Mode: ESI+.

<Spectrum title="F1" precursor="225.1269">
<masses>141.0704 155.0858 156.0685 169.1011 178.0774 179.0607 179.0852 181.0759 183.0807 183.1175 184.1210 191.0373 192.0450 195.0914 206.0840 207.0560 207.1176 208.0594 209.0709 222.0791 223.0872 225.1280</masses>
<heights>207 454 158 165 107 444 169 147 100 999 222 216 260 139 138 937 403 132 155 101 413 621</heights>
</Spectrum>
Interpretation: Tentative composition C16H17O+. Eluted at 1334 s.

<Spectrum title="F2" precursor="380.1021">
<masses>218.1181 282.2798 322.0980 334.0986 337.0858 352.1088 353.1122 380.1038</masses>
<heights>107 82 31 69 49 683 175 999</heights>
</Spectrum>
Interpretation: Precursor loses CO to 352.1088, CH2O2 to 334.0986. No formula scored well. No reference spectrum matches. Eluted at 1340 s.

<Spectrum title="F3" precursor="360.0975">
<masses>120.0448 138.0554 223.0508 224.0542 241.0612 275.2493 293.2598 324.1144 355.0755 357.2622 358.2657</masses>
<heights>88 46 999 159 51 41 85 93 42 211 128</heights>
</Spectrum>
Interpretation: Formula candidates: C20H14N3O4+ 0.26. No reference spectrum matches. Eluted at 1345 s.

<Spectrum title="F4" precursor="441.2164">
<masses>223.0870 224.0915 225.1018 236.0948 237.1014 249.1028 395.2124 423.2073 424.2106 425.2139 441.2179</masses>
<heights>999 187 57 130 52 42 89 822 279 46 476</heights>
<assignment>"C14H11N2O+" "" "C14H13N2O+" "C15H12N2O+•" "C15H13N2O+" "C16H13N2O+" "C27H27N2O+" "C28H27N2O2+" "" "" "C28H29N2O3+ (precursor)"</assignment>
</Spectrum>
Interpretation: Likely formula C28H28N2O3 ([M+H]+, ion C28H29N2O3+). Eluted at 1347 s.

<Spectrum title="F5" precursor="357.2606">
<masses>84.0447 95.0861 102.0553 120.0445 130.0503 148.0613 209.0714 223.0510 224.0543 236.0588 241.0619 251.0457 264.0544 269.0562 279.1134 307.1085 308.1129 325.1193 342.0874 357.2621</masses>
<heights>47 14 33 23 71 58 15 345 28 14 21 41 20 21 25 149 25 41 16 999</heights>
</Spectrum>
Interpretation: Fragments with one fitting formula: 130.0503 C5H8NO3+, 102.0553 C4H8NO2+, 84.0447 C4H6NO+. No formula scored well. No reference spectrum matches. Eluted at 1348 s.

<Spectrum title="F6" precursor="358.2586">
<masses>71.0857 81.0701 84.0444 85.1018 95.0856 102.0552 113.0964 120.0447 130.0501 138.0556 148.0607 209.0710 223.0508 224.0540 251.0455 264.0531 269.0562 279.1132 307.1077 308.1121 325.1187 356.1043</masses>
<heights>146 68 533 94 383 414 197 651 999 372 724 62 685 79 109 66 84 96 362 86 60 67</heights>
<assignment>"C5H11+" "C6H9+" "C4H6NO+" "C6H13+" "C7H11+" "C4H8NO2+" "C7H13O+" "C7H6NO+" "C5H8NO3+" "C7H8NO2+" "C5H10NO4+" "" "" "" "" "" "" "" "" "" "" ""</assignment>
</Spectrum>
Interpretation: [M+H]+ of C19H35NO5; a weak lead is 2-(tetradecanoylamino)pentanedioic acid, CCCCCCCCCCCCCC(=O)NC(CCC(=O)O)C(=O)O or something close to it. Eluted at 1351 s.
Possible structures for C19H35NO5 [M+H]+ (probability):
- 2-(tetradecanoylamino)pentanedioic acid, CCCCCCCCCCCCCC(=O)NC(CCC(=O)O)C(=O)O 43%
- not listed 57%

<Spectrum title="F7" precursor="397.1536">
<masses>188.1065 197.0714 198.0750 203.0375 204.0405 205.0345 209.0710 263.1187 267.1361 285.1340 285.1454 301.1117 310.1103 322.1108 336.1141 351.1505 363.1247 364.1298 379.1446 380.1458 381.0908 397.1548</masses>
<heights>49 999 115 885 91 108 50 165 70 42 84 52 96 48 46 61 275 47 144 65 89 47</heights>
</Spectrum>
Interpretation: Precursor loses H2O to 379.1446. Formula candidates: C17H25N4O5S+ 0.24. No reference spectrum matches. Eluted at 1362 s.

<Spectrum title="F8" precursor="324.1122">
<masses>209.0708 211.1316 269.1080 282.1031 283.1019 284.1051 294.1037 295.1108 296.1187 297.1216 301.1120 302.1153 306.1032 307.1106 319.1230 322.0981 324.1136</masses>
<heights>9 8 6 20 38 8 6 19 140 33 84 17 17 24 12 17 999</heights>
<assignment>"C13H9N2O+" "" "C19H13N2+" "C19H12N3+" "" "" "C20H12N3+" "C20H13N3+•" "C20H14N3+" "" "" "" "C21H12N3+" "C21H13N3+•" "" "" "C21H14N3O+ (precursor)"</assignment>
</Spectrum>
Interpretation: Likely formula C21H13N3O ([M+H]+, ion C21H14N3O+). Eluted at 1363 s.

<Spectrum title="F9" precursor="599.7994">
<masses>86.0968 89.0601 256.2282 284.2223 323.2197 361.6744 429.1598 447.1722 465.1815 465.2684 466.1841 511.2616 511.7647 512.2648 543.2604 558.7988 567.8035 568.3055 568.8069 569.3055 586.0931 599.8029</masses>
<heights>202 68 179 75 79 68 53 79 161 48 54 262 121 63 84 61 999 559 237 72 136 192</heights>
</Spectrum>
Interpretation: Fragments with one fitting formula: 89.0601 C4H9O2+, 86.0968 C5H12N+. Often a marker: 86.0968 (leucine or isoleucine immonium); isomers are possible. No formula scored well. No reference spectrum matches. Eluted at 1369 s.

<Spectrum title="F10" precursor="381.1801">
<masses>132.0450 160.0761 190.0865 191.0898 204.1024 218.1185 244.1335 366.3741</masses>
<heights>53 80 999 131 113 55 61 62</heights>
<assignment>"C8H6NO+" "C10H10NO+" "C11H12NO2+" "" "C12H14NO2+" "C13H16NO2+" "C15H18NO2+" ""</assignment>
</Spectrum>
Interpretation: Likely formula C22H24N2O4 ([M+H]+, ion C22H25N2O4+). Eluted at 1370 s.

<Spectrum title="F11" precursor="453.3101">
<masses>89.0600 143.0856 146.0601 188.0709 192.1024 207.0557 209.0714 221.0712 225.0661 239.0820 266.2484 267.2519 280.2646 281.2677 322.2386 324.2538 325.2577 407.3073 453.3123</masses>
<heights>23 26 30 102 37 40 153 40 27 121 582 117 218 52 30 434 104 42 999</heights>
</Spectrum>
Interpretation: Formula candidates: C28H41N2O3+ 0.73. If right, neutral C28H40N2O3, [M+H]+. Assuming C28H41N2O3+: peaks explained: 407.3073 C27H39N2O+, 324.2538 C19H34NO3+, 322.2386 C19H32NO3+, 280.2646 C18H34NO+, 266.2484 C17H32NO+, 239.0820 C14H11N2O2+, 225.0661 C13H9N2O2+, 221.0712 C14H9N2O+, 209.0714 C13H9N2O+, 207.0557 C13H7N2O+, 192.1024 C11H14NO2+, 188.0709 C11H10NO2+, 146.0601 C9H8NO+, 143.0856 C11H11+. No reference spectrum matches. Eluted at 1370 s.

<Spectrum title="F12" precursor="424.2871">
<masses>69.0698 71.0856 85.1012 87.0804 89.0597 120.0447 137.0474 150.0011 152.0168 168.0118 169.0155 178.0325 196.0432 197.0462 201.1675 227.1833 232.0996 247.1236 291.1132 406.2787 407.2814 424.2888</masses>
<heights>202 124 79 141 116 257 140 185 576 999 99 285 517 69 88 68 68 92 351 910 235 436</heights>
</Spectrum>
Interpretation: Precursor loses H2O to 406.2787. Formula candidates: C24H42NO3S+ 0.88. If right, neutral C24H41NO3S, [M+H]+. Assuming C24H42NO3S+: assigned ions: 406.2787 C24H40NO2S+, 232.0996 C10H18NO3S+, 227.1833 C14H27S+, 201.1675 C12H25S+, 196.0432 C9H10NO2S+, 178.0325 C9H8NOS+, 168.0118 C7H6NO2S+, 152.0168 C7H6NOS+, 150.0011 C7H4NOS+, 120.0447 C7H6NO+, 87.0804 C5H11O+, 85.1012 C6H13+, 71.0856 C5H11+, 69.0698 C5H9+. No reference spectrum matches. Eluted at 1377 s.

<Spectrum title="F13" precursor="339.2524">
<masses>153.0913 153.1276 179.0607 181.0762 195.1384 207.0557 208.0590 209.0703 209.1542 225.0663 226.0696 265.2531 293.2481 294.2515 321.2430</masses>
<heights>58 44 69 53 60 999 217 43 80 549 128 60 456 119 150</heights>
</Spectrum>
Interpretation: Likely formula C20H34O4 ([M+H]+, ion C20H35O4+). Much of the strong signal is not assigned to this ion. Eluted at 1383 s.

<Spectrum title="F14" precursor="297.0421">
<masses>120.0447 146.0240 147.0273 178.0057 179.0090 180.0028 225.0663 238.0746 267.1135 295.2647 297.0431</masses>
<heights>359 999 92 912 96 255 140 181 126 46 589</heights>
<assignment>"C7H6NO+" "" "" "C9H5ClNO+" "" "" "C13H9N2O2+" "C14H10N2O2+•" "" "" "C16H10ClN2O2+ (precursor)"</assignment>
</Spectrum>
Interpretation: Likely formula C16H9ClN2O2 ([M+H]+, ion C16H10ClN2O2+). Eluted at 1388 s.
Possible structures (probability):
- O=c1oc(-c2c[nH]c3ccc(Cl)cc23)nc2ccccc12 as [M+H]+ (in silico) 8%
- 2-[(5-chloro-1H-indole-2-carbonyl)amino]benzoic acid, O=C(Nc1ccccc1C(=O)O)c1cc2cc(Cl)ccc2[nH]1 as [M+H-H2O]+ 6%
- 2-[(7-chloro-1H-indole-2-carbonyl)amino]benzoic acid, O=C(Nc1ccccc1C(=O)O)c1cc2cccc(Cl)c2[nH]1 as [M+H-H2O]+ 5%
- 2-(5-chloro-1H-indol-2-yl)-3,1-benzoxazin-4-one, O=c1oc(-c2cc3cc(Cl)ccc3[nH]2)nc2ccccc12 as [M+H]+ 3%
- not listed 78%

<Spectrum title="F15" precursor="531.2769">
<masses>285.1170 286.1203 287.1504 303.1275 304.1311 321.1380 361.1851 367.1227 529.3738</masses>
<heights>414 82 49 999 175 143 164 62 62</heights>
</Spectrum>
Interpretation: Formula candidates: C30H43O6S+ 0.20. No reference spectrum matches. Eluted at 1394 s.

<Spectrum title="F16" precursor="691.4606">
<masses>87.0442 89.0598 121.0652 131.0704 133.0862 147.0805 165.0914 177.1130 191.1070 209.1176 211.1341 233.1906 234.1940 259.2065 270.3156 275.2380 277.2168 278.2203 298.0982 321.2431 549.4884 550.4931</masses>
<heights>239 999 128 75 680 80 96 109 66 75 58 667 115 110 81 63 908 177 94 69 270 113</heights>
<assignment>"C4H7O2+" "C4H9O2+" "C8H9O+" "C6H11O3+" "C6H13O3+" "C10H11O+" "C10H13O2+" "C8H17O4+" "C12H15O2+" "C12H17O3+" "C12H19O3+" "C16H25O+" "" "C18H27O+" "" "C19H31O+" "C18H29O2+" "" "" "C20H33O3+" "" ""</assignment>
</Spectrum>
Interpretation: Likely formula C36H66O12 ([M+H]+, ion C36H67O12+). Eluted at 1400 s.
Possible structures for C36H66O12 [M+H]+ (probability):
- Octoxynol-11, CC(C)(C)CC(C)(C)c1ccc(OCCOCCOCCOCCOCCOCCOCCOCCOCCOCCOCCO)cc1 30%
- CCCCCCCCc1ccc(OCCOCCOCCOCCOCCOCCOCCOCCOCCOCCOCCO)cc1 16%
- not listed 54%

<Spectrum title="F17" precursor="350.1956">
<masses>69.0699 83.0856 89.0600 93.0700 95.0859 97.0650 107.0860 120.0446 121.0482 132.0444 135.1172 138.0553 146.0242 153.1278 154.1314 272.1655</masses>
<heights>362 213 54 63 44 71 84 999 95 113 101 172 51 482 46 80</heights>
<assignment>"C5H9+" "C6H11+" "" "C7H9+" "C7H11+" "C6H9O+" "C8H11+" "C7H6NO+" "" "C8H6NO+" "C10H15+" "C7H8NO2+" "" "C10H17O+" "" "C17H22NO2+"</assignment>
</Spectrum>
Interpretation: Tentative composition C19H28NO5+. Eluted at 1407 s.

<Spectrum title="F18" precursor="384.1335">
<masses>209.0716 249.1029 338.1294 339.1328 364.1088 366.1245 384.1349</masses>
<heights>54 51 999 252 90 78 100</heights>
<assignment>"C13H9N2O+" "C16H13N2O+" "C22H16N3O+" "" "" "C23H16N3O2+" "C23H18N3O3+ (precursor)"</assignment>
</Spectrum>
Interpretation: Likely formula C23H17N3O3 ([M+H]+, ion C23H18N3O3+). Eluted at 1411 s.

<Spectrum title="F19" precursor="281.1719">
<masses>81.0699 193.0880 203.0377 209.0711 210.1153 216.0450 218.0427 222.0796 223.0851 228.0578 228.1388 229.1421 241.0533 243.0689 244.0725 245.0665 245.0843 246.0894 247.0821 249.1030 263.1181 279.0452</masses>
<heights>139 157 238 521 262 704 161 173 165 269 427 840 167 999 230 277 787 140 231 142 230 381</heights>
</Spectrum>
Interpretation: Fragments with one fitting formula: 81.0699 C6H9+. No formula scored well. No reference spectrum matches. Eluted at 1413 s.

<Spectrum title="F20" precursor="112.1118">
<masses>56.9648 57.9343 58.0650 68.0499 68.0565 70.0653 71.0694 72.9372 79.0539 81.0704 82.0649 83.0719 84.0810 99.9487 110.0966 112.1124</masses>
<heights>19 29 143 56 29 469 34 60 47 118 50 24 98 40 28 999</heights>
<assignment>"" "" "C3H8N+" "C4H6N+" "" "C4H8N+" "" "" "" "C6H9+" "C5H8N+" "" "C5H10N+" "" "" "C7H14N+ (precursor)"</assignment>
</Spectrum>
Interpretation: Likely formula C7H13N ([M+H]+, ion C7H14N+). Eluted at 1430 s.

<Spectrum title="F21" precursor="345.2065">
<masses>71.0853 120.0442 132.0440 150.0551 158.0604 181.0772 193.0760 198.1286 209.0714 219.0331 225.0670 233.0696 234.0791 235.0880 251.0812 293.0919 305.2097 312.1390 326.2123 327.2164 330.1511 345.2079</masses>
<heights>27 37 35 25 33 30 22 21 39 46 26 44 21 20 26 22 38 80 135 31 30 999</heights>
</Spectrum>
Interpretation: Tentative composition C16H34NaO4S+. This ion alone may not settle the call. Eluted at 1431 s.

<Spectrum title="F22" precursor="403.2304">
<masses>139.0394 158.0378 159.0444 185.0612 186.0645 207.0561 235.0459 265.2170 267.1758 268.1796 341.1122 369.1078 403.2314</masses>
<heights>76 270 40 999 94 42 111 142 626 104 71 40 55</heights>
<assignment>"" "" "" "" "" "" "" "" "C14H28NaOS+" "" "" "" "C19H40NaO3S2+ (precursor)"</assignment>
</Spectrum>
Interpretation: Tentative composition C19H40NaO3S2+. Eluted at 1436 s.

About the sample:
Organism: Pseudomonas aurantiaca
Instrument: maXis
Preparation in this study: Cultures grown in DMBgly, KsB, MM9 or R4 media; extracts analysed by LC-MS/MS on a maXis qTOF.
This injection: strain: PB-St2
Title: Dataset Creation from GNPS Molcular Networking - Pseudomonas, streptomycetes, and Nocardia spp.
